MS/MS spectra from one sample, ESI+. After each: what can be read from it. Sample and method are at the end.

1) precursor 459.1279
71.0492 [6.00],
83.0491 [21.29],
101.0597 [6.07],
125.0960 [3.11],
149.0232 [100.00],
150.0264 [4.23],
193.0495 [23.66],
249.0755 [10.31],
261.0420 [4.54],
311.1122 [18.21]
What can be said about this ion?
Tentative composition C23H23O10+. A better scan would help confirm this. Estimated probability 0.78. It comes off at 274 s.
Peak formulas, by exact mass: 71.0492: C4H7O+; 83.0491: C5H7O+; 101.0597: C5H9O2+; 149.0232: C8H5O3+; 193.0495: C10H9O4+; 249.0755: C13H13O5+; 311.1122: C15H19O7+ (C8H4O3 lost)

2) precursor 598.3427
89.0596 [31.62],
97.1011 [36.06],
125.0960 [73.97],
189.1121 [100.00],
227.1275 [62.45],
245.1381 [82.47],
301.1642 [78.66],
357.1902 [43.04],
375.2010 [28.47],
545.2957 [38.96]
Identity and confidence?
Tentative composition C27H52NO13+. Estimated probability 0.83. It comes off at 271 s.
Peak formulas, by exact mass: 89.0596: C4H9O2+; 97.1011: C7H13+; 125.0960: C8H13O+; 189.1121: C9H17O4+; 227.1275: C12H19O4+; 245.1381: C12H21O5+; 301.1642: C15H25O6+; 375.2010: C18H31O8+; 545.2957: C27H45O11+ (2 H2O + NH3 lost)

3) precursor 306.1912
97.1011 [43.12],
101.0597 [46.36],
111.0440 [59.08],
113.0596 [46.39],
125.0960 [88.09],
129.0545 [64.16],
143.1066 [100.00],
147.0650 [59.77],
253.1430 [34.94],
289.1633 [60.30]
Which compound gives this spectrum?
[M+NH4]+ of C14H24O6; a weak lead is Mono(2-ethyl-5-carboxypentyl) adipate, CCC(CCCC(=O)O)COC(=O)CCCCC(=O)O or something close to it. Estimated probability 0.51. It comes off at 264 s.
Ranked candidates for C14H24O6 [M+NH4]+: Mono(2-ethyl-5-carboxypentyl) adipate, CCC(CCCC(=O)O)COC(=O)CCCCC(=O)O, p=0.11; 2-hydroxy-2-(4-hydroxyheptyl)-1,3-dioxonane-4,9-dione, CCCC(O)CCCC1(O)OC(=O)CCCCC(=O)O1, p=0.04; none of these, p=0.85
Peak formulas, by exact mass: 97.1011: C7H13+; 101.0597: C5H9O2+; 111.0440: C6H7O2+ (C8H21NO4 lost); 113.0596: C6H9O2+ (C8H19NO4 lost); 125.0960: C8H13O+ (C6H15NO5 lost); 129.0545: C6H9O3+ (C8H19NO3 lost); 143.1066: C8H15O2+ (C6H13NO4 lost); 147.0650: C6H11O4+ (C8H17NO2 lost); 253.1430: C14H21O4+ (2 H2O + NH3 lost)

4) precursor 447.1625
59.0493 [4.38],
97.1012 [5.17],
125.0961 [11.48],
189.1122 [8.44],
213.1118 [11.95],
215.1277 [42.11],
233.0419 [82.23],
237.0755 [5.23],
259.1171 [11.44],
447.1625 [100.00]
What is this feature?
Tentative composition C21H28NaO9+. This ion alone may not settle the call. Estimated probability 0.70. It comes off at 288 s.
Peak formulas, by exact mass: 59.0493: C3H7O+; 97.1012: C7H13+; 125.0961: C8H13O+; 189.1122: C9H17O4+; 213.1118: C11H17O4+; 215.1277: C11H19O4+; 233.0419: C10H10NaO5+; 237.0755: C12H13O5+; 259.1171: C12H19O6+ (C9H9NaO3 lost); 447.1625: C21H28NaO9+ (precursor)

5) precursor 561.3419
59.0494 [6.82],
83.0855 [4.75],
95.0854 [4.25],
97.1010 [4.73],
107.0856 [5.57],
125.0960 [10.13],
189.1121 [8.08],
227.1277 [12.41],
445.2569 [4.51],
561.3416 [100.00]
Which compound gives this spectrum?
Tentative composition C30H50NaO8+. Estimated probability 0.56. It comes off at 336 s.
Peak formulas, by exact mass: 59.0494: C3H7O+; 83.0855: C6H11+; 95.0854: C7H11+; 97.1010: C7H13+; 107.0856: C8H11+; 125.0960: C8H13O+; 189.1121: C9H17O4+; 227.1277: C12H19O4+; 445.2569: C24H38NaO6+ (C6H12O2 lost); 561.3416: C30H50NaO8+ (precursor)

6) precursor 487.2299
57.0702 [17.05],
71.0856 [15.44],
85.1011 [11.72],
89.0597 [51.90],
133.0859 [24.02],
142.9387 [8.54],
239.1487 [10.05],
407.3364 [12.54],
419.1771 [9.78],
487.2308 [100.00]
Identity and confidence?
Low-mass fragments fit 133.0859 C6H13O3+, 89.0597 C4H9O2+, 85.1011 C6H13+, 71.0856 C5H11+, 57.0702 C4H9+. Often a marker: 133.0859 (polyethylene glycol unit), 89.0597 (polyethylene glycol unit); isomers are possible. No confident formula. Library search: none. It comes off at 407 s.

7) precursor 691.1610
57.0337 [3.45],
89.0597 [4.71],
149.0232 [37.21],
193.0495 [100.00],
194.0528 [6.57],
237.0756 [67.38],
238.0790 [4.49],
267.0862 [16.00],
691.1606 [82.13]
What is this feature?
Formula candidates: C30H31N2O17+ (score 0.26, explains 97%). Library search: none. It comes off at 292 s.

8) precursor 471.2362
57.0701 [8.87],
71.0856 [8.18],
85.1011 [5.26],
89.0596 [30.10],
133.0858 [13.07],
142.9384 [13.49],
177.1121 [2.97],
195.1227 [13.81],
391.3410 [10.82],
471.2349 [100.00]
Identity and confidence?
Low-mass fragments fit 133.0858 C6H13O3+, 89.0596 C4H9O2+, 85.1011 C6H13+, 71.0856 C5H11+, 57.0701 C4H9+. Often a marker: 133.0858 (polyethylene glycol unit), 89.0596 (polyethylene glycol unit); isomers are possible. No confident formula. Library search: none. It comes off at 457 s.

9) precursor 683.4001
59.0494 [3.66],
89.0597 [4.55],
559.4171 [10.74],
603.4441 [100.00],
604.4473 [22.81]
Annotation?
Likely formula C31H64O12S ([M+Na]+, ion C31H64NaO12S+). Estimated probability 0.79. It comes off at 504 s.
Ranked candidates for C31H64O12S [M+Na]+: CCCCCCCCCCCCCCCOCCOCCOCCOCCOCCOCCOCCOCCOS(=O)(=O)O (in silico), p=0.21; none of these, p=0.79
Peak formulas, by exact mass: 89.0597: C4H9O2+; 559.4171: C29H60NaO8+ (C2H4O4S lost); 603.4441: C31H64NaO9+ (SO3 lost)

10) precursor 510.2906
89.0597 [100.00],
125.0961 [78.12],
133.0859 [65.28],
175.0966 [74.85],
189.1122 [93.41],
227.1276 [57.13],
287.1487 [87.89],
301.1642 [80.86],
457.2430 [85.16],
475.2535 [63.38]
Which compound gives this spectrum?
Tentative composition C23H44NO11+. This ion alone may not settle the call. Estimated probability 0.75. It comes off at 265 s.
Peak formulas, by exact mass: 89.0597: C4H9O2+; 125.0961: C8H13O+; 133.0859: C6H13O3+; 175.0966: C8H15O4+; 189.1122: C9H17O4+; 227.1276: C12H19O4+; 287.1487: C14H23O6+; 301.1642: C15H25O6+; 457.2430: C23H37O9+ (2 H2O + NH3 lost); 475.2535: C23H39O10+ (H2O + NH3 lost)

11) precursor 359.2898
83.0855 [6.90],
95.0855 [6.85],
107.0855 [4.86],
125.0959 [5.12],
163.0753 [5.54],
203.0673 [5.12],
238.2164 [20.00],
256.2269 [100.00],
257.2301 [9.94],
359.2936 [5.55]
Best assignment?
Low-mass fragments fit 125.0959 C8H13O+, 95.0855 C7H11+, 83.0855 C6H11+. Formula candidates: C19H39N2O4+ (score 0.48, explains 90%). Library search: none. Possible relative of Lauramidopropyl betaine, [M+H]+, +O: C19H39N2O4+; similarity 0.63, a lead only. It comes off at 278 s.

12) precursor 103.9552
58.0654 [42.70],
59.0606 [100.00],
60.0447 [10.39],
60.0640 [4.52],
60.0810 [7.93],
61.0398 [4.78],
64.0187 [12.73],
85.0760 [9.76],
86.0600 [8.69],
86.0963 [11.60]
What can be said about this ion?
No confident formula. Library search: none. It comes off at 596 s.

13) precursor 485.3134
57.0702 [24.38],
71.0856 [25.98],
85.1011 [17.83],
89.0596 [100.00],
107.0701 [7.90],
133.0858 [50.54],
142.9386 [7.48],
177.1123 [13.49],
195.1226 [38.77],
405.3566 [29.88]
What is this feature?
Tentative composition C23H49O8S+. Estimated probability 0.67. It comes off at 495 s.
Ranked candidates for C23H48O8S [M+H]+: CCCCCCCCCCCCCCCOCCOCCOCCOCCOS(=O)(=O)O, p=0.40; none of these, p=0.60
Peak formulas, by exact mass: 57.0702: C4H9+; 71.0856: C5H11+; 85.1011: C6H13+; 89.0596: C4H9O2+; 107.0701: C4H11O3+; 133.0858: C6H13O3+; 177.1123: C8H17O4+; 195.1226: C8H19O5+; 405.3566: C23H49O5+ (SO3 lost)

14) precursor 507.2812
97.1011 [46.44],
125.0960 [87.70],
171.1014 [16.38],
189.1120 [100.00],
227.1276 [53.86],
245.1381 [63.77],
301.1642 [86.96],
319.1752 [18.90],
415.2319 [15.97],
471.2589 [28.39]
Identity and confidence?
Likely formula C24H42O11 ([M+H]+, ion C24H43O11+). Estimated probability 0.77. It comes off at 277 s.
Peak formulas, by exact mass: 97.1011: C7H13+; 125.0960: C8H13O+; 171.1014: C9H15O3+; 189.1120: C9H17O4+; 227.1276: C12H19O4+; 245.1381: C12H21O5+; 301.1642: C15H25O6+; 319.1752: C15H27O7+ (C9H16O4 lost); 415.2319: C21H35O8+ (C3H8O3 lost); 471.2589: C24H39O9+ (2 H2O lost)

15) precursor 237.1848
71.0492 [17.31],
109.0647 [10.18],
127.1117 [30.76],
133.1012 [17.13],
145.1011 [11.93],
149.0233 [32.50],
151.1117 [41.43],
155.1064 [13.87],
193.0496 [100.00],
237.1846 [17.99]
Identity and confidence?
Likely formula C15H24O2 ([M+H]+, ion C15H25O2+). It comes off at 316 s.

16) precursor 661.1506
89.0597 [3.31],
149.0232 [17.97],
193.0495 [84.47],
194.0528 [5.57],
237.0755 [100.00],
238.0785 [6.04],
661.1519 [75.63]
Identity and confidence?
Likely formula C32H30O14 ([M+Na]+, ion C32H30NaO14+). Class: Benzene and substituted derivatives. Estimated probability 0.84. It comes off at 309 s.
Ranked candidates for C32H30O14 [M+Na]+: O=C(OCCO)c1ccc(C(=O)OCCOC(=O)c2ccc(C(=O)OCCOC(=O)c3ccc(C(=O)OCCO)cc3)cc2)cc1, p=0.46; O=C(OCCO)c1cccc(C(=O)OCCOC(=O)c2ccc(C(=O)OCCOC(=O)c3cccc(C(=O)OCCO)c3)cc2)c1, p=0.03; none of these, p=0.51
Peak formulas, by exact mass: 149.0232: C8H5O3+; 193.0495: C10H9O4+; 237.0755: C12H13O5+; 661.1519: C32H30NaO14+ (precursor)

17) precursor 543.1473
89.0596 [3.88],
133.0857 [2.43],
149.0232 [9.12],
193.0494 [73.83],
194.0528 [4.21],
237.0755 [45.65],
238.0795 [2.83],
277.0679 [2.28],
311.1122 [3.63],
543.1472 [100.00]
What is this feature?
Tentative composition C25H28NaO12+. Estimated probability 0.51. It comes off at 241 s.
Peak formulas, by exact mass: 89.0596: C4H9O2+; 149.0232: C8H5O3+; 193.0494: C10H9O4+; 237.0755: C12H13O5+; 311.1122: C15H19O7+; 543.1472: C25H28NaO12+ (precursor)

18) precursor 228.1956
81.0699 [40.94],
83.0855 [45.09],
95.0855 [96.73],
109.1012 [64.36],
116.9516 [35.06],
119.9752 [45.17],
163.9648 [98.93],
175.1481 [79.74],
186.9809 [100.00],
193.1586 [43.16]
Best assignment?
The ion is C13H26NO2+. Estimated probability 0.99. It comes off at 534 s.
Peak formulas, by exact mass: 81.0699: C6H9+ (C7H17NO2 lost); 83.0855: C6H11+ (C7H15NO2 lost); 95.0855: C7H11+ (C6H15NO2 lost); 109.1012: C8H13+ (C5H13NO2 lost); 175.1481: C13H19+ (2 H2O + NH3 lost); 193.1586: C13H21O+ (H2O + NH3 lost)

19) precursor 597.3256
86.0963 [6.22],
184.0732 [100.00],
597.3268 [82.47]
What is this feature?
Low-mass fragments fit 86.0963 C5H12N+. Formula candidates: C30H46N4NaO7+ (score 0.17, explains 100%). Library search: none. It comes off at 245 s.

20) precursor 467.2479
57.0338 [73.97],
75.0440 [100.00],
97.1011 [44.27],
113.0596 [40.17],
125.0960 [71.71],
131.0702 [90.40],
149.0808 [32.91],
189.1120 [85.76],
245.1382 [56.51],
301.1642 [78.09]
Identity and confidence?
Tentative composition C21H39O11+. Estimated probability 0.59. It comes off at 206 s.
Ranked candidates for C21H38O11 [M+H]+: C=CCOCC(COCC(O)COC(CO)COCC1CO1)OCC(O)COCC1CO1, p=0.31; none of these, p=0.69
Peak formulas, by exact mass: 57.0338: C3H5O+; 75.0440: C3H7O2+; 97.1011: C7H13+; 113.0596: C6H9O2+; 125.0960: C8H13O+; 131.0702: C6H11O3+; 149.0808: C6H13O4+; 189.1120: C9H17O4+; 245.1382: C12H21O5+; 301.1642: C15H25O6+ (C6H14O5 lost)

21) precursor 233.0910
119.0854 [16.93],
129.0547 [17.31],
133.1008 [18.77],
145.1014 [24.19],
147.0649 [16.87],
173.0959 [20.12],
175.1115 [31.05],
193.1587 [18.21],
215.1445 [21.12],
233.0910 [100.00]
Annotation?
The ion is C8H19NaO4P+. This ion alone may not settle the call. It comes off at 210 s.

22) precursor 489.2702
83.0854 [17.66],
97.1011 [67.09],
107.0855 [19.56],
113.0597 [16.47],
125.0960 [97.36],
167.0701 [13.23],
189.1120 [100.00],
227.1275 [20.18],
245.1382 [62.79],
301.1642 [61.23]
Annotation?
Tentative composition C24H41O10+. This ion alone may not settle the call. Estimated probability 0.66. It comes off at 273 s.
Peak formulas, by exact mass: 83.0854: C6H11+; 97.1011: C7H13+; 107.0855: C8H11+; 113.0597: C6H9O2+; 125.0960: C8H13O+; 167.0701: C9H11O3+; 189.1120: C9H17O4+; 227.1275: C12H19O4+; 245.1382: C12H21O5+; 301.1642: C15H25O6+ (C9H16O4 lost)

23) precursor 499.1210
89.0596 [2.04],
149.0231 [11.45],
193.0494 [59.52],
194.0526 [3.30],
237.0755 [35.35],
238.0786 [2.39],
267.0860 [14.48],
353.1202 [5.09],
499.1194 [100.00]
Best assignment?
Tentative composition C23H24NaO11+. Estimated probability 0.51. It comes off at 244 s.
Peak formulas, by exact mass: 149.0231: C8H5O3+; 193.0494: C10H9O4+; 237.0755: C12H13O5+; 267.0860: C13H15O6+; 499.1194: C23H24NaO11+ (precursor)

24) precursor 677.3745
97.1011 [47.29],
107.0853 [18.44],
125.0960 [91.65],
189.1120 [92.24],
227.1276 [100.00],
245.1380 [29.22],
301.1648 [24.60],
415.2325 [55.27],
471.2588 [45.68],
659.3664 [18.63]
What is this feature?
Tentative composition C33H57O14+. Estimated probability 0.61. It comes off at 329 s.
Peak formulas, by exact mass: 97.1011: C7H13+; 107.0853: C8H11+; 125.0960: C8H13O+; 189.1120: C9H17O4+; 227.1276: C12H19O4+; 245.1380: C12H21O5+; 301.1648: C15H25O6+; 415.2325: C21H35O8+; 471.2588: C24H39O9+

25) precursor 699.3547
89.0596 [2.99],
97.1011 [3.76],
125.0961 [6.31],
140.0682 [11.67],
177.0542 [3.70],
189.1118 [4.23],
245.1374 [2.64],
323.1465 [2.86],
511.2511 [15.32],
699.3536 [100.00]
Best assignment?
Likely formula C33H56O14 ([M+Na]+, ion C33H56NaO14+). This ion alone may not settle the call. Estimated probability 0.88. It comes off at 329 s.
Peak formulas, by exact mass: 89.0596: C4H9O2+; 97.1011: C7H13+; 125.0961: C8H13O+; 177.0542: C10H9O3+; 189.1118: C9H17O4+; 245.1374: C12H21O5+; 323.1465: C15H24NaO6+; 511.2511: C24H40NaO10+ (C9H16O4 lost); 699.3536: C33H56NaO14+ (precursor)

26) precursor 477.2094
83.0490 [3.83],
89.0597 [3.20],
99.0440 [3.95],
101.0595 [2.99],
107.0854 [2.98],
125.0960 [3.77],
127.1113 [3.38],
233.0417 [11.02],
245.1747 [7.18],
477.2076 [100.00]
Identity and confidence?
Low-mass fragments fit 127.1113 C8H15O+, 125.0960 C8H13O+, 107.0854 C8H11+, 101.0595 C5H9O2+, 99.0440 C5H7O2+, 89.0597 C4H9O2+, 83.0490 C5H7O+. Often a marker: 89.0597 (polyethylene glycol unit); isomers are possible. Formula candidates: C23H34NaO9+ (score 0.35, explains 100%); C29H33O4S+ (score 0.34, explains 100%). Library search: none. It comes off at 328 s.

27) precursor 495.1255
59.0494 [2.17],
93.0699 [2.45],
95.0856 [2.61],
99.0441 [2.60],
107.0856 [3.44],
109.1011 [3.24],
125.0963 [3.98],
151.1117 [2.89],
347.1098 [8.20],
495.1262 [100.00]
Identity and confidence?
Low-mass fragments fit 151.1117 C10H15O+, 125.0963 C8H13O+, 109.1011 C8H13+, 107.0856 C8H11+, 99.0441 C5H7O2+, 95.0856 C7H11+, 93.0699 C7H9+, 59.0494 C3H7O+. Formula candidates: C24H24NaO10+ (score 0.36, explains 100%). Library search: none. It comes off at 321 s.

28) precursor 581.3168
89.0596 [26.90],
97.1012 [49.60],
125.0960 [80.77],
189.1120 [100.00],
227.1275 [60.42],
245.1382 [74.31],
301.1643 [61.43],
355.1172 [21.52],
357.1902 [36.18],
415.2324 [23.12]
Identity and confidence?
[M+H]+ of C27H48O13; a weak lead is O=C(CCCCCCCC(=O)OCC(O)COC(=O)CCCCCCCC(=O)OCC(O)CO)OCC(O)CO or something close to it. Estimated probability 0.51. It comes off at 273 s.
Ranked candidates for C27H48O13 [M+H]+: O=C(CCCCCCCC(=O)OCC(O)COC(=O)CCCCCCCC(=O)OCC(O)CO)OCC(O)CO, p=0.14; O=C(O)CCCCCCCC(=O)OCC(O)COCC(O)COCC(O)COC(=O)CCCCCCCC(=O)O (in silico), p=0.05; none of these, p=0.81
Peak formulas, by exact mass: 89.0596: C4H9O2+; 97.1012: C7H13+; 125.0960: C8H13O+; 189.1120: C9H17O4+; 227.1275: C12H19O4+; 245.1382: C12H21O5+; 301.1643: C15H25O6+; 357.1902: C18H29O7+; 415.2324: C21H35O8+ (C6H14O5 lost)

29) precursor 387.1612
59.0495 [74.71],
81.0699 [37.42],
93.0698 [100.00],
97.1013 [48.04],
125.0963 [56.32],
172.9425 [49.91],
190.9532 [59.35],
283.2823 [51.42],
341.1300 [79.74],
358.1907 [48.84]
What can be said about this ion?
Low-mass fragments fit 125.0963 C8H13O+, 97.1013 C7H13+, 93.0698 C7H9+, 81.0699 C6H9+, 59.0495 C3H7O+. No confident formula. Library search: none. It comes off at 364 s.

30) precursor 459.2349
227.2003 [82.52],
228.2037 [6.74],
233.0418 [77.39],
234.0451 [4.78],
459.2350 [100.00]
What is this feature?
Tentative composition C24H36NaO7+. Estimated probability 0.65. It comes off at 460 s.
Ranked candidates for C24H36O7 [M+Na]+: CCCCCCCCCCCC(=O)OCCOC(=O)c1ccccc1C(=O)OCCO (in silico), p=0.12; none of these, p=0.88
Peak formulas, by exact mass: 227.2003: C14H27O2+; 233.0418: C10H10NaO5+; 459.2350: C24H36NaO7+ (precursor)

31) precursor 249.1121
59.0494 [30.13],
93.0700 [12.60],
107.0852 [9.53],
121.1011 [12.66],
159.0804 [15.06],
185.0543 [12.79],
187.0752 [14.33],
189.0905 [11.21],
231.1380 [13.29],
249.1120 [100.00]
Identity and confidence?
The ion is C14H17O4+. A better scan would help confirm this. Estimated probability 0.97. It comes off at 306 s.
Peak formulas, by exact mass: 59.0494: C3H7O+ (C11H10O3 lost); 93.0700: C7H9+ (C7H8O4 lost); 107.0852: C8H11+ (C6H6O4 lost); 121.1011: C9H13+ (C5H4O4 lost); 159.0804: C11H11O+ (C3H6O3 lost); 187.0752: C12H11O2+ (C2H6O2 lost); 189.0905: C12H13O2+ (C2H4O2 lost); 249.1120: C14H17O4+ (precursor)

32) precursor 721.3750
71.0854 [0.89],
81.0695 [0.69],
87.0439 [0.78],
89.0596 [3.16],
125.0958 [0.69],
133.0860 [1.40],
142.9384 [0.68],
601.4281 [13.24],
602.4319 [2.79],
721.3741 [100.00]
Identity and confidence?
Low-mass fragments fit 133.0860 C6H13O3+, 125.0958 C8H13O+, 89.0596 C4H9O2+, 87.0439 C4H7O2+, 81.0695 C6H9+, 71.0854 C5H11+. Often a marker: 89.0596 (polyethylene glycol unit); isomers are possible. No confident formula. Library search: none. It comes off at 443 s.

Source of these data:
Source given for the study: built environment
MS platform: Q Exactive
Sample metadata: material: wood surface swab; extract: 50% ethanol; surface location: stair_handrail; method: C18 positive ESI Q Exactive Plus; setting: research building
Title: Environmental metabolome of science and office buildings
